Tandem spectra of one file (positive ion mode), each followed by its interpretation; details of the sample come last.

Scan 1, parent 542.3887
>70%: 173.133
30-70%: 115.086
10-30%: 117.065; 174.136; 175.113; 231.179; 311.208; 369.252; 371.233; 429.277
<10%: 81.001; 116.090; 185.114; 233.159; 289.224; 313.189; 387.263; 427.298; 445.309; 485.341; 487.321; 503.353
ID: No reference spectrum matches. No confident formula. Fragments with one fitting formula: 173.133 C13H17+, 117.065 C4H9N2O2+, 115.086 C5H11N2O+. tR 6.8 min.

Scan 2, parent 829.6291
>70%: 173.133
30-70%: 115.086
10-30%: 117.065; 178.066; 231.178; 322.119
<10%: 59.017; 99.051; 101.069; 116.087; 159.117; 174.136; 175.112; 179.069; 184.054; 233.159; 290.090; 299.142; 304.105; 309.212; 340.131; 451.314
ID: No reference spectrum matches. No confident formula. Fragments with one fitting formula: 173.133 C13H17+, 117.065 C4H9N2O2+. tR 6.2 min.

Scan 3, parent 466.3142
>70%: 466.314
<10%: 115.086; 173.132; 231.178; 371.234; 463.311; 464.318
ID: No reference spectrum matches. No confident formula. Fragments with one fitting formula: 173.132 C13H17+, 115.086 C5H11N2O+. tR 6.4 min.

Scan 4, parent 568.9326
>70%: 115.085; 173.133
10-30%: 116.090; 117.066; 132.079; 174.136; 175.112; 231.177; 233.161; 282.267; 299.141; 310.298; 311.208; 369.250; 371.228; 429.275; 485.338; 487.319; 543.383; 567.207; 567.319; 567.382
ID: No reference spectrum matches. No confident formula. Fragments with one fitting formula: 173.133 C13H17+, 117.066 C4H9N2O2+. tR 7.0 min.

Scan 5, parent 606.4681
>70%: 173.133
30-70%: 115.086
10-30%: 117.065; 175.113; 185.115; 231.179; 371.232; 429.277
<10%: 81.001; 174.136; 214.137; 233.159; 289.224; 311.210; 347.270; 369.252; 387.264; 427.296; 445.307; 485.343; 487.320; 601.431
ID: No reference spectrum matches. No confident formula. Fragments with one fitting formula: 173.133 C13H17+, 117.065 C4H9N2O2+, 115.086 C5H11N2O+. tR 7.0 min.

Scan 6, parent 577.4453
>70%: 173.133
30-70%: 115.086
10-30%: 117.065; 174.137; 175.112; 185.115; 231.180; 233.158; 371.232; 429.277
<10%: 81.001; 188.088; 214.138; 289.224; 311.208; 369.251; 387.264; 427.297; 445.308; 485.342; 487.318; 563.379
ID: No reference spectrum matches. No confident formula. Fragments with one fitting formula: 173.133 C13H17+, 117.065 C4H9N2O2+, 115.086 C5H11N2O+. tR 6.9 min.

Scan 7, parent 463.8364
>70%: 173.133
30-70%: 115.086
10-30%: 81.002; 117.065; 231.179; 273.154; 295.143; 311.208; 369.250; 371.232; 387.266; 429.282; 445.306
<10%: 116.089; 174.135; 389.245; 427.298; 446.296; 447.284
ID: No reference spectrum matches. No confident formula. Fragments with one fitting formula: 173.133 C13H17+, 117.065 C4H9N2O2+, 115.086 C5H11N2O+. tR 6.4 min.

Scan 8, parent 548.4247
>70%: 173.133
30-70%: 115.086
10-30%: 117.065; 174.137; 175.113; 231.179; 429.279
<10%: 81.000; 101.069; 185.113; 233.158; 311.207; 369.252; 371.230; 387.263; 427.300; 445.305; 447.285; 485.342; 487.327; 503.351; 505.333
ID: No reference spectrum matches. No confident formula. Fragments with one fitting formula: 173.133 C13H17+, 117.065 C4H9N2O2+, 115.086 C5H11N2O+. tR 6.8 min.

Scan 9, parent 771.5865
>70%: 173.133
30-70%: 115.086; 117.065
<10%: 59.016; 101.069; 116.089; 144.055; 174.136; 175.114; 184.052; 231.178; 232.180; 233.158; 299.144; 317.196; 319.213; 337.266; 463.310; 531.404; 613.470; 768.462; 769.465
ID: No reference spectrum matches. No confident formula. Fragments with one fitting formula: 173.133 C13H17+, 117.065 C4H9N2O2+, 115.086 C5H11N2O+. tR 6.1 min.

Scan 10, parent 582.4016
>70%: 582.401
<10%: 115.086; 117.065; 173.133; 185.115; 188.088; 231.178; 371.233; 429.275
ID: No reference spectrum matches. No confident formula. Fragments with one fitting formula: 173.133 C13H17+, 117.065 C4H9N2O2+. tR 6.9 min.

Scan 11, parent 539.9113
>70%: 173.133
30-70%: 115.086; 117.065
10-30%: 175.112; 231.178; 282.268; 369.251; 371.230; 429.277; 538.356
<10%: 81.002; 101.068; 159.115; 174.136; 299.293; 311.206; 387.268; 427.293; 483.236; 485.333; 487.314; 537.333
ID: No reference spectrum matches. No confident formula. Fragments with one fitting formula: 173.133 C13H17+, 117.065 C4H9N2O2+, 115.086 C5H11N2O+. tR 6.8 min.

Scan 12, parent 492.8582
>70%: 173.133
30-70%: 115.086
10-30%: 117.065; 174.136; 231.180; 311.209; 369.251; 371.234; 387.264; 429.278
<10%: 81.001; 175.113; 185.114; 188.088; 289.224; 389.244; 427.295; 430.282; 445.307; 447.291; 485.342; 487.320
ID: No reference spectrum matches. No confident formula. Fragments with one fitting formula: 173.133 C13H17+, 117.065 C4H9N2O2+, 115.086 C5H11N2O+. tR 6.5 min.

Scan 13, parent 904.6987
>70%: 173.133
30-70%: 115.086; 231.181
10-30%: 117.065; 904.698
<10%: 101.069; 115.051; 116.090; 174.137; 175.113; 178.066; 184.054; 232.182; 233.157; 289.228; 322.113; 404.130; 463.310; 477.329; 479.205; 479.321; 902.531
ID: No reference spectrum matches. No confident formula. Fragments with one fitting formula: 173.133 C13H17+, 117.065 C4H9N2O2+, 115.086 C5H11N2O+. tR 6.4 min.

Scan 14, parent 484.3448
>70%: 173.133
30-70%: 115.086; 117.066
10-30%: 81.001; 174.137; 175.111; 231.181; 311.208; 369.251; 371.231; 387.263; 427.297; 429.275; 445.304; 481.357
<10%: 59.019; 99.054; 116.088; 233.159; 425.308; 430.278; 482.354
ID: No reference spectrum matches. No confident formula. Fragments with one fitting formula: 173.133 C13H17+, 117.066 C4H9N2O2+, 115.086 C5H11N2O+, 99.054 C4H7N2O+. tR 6.5 min.

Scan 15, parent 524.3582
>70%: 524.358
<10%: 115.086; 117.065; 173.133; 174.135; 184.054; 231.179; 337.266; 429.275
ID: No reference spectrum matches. No confident formula. Fragments with one fitting formula: 173.133 C13H17+, 117.065 C4H9N2O2+. tR 6.6 min.

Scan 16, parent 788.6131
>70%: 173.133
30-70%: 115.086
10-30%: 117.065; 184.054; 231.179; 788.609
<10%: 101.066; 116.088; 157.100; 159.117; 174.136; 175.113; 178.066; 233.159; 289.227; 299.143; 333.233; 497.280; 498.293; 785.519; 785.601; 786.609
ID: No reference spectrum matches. No confident formula. Fragments with one fitting formula: 173.133 C13H17+, 117.065 C4H9N2O2+. tR 6.1 min.

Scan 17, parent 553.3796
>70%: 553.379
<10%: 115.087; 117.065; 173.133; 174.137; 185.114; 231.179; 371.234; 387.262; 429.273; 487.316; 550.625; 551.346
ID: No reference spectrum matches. No confident formula. Fragments with one fitting formula: 173.133 C13H17+, 115.087 C5H11N2O+. tR 6.7 min.

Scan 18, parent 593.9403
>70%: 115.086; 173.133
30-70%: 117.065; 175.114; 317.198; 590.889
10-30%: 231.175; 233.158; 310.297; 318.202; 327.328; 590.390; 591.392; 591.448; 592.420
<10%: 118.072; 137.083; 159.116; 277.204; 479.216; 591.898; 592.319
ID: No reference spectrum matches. No confident formula. Fragments with one fitting formula: 173.133 C13H17+, 117.065 C4H9N2O2+. tR 7.0 min.

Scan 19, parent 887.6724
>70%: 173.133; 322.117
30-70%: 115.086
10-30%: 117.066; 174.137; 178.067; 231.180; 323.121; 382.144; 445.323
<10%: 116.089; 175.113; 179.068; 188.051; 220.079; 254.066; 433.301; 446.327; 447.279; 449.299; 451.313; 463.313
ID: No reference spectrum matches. No confident formula. Fragments with one fitting formula: 173.133 C13H17+, 117.066 C4H9N2O2+. tR 6.4 min.

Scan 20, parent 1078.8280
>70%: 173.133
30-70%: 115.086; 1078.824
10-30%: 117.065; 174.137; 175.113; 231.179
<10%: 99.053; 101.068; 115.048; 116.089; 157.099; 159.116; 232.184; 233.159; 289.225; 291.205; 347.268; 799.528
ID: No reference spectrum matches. No confident formula. Fragments with one fitting formula: 173.133 C13H17+, 117.065 C4H9N2O2+, 115.086 C5H11N2O+. tR 6.8 min.

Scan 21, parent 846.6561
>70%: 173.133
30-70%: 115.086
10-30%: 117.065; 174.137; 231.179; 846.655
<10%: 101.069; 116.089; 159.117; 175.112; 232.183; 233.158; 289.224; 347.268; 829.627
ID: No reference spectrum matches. No confident formula. Fragments with one fitting formula: 173.133 C13H17+, 117.065 C4H9N2O2+. tR 6.2 min.

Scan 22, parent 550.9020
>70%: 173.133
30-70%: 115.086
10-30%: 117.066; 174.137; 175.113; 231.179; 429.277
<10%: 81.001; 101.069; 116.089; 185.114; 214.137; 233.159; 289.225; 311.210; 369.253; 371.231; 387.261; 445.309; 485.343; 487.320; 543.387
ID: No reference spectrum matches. No confident formula. Fragments with one fitting formula: 173.133 C13H17+, 117.066 C4H9N2O2+. tR 6.7 min.

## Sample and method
Organism listed for the study: Several mushrooms species
Acquired on: impact HD
Extract: methanol
Material: mushroom fruiting body tissue
Setting: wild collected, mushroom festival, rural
Project: Mount Pisgah Mushrooms 2019 Samples
Tags: Mushrooms, Mount Pisgah
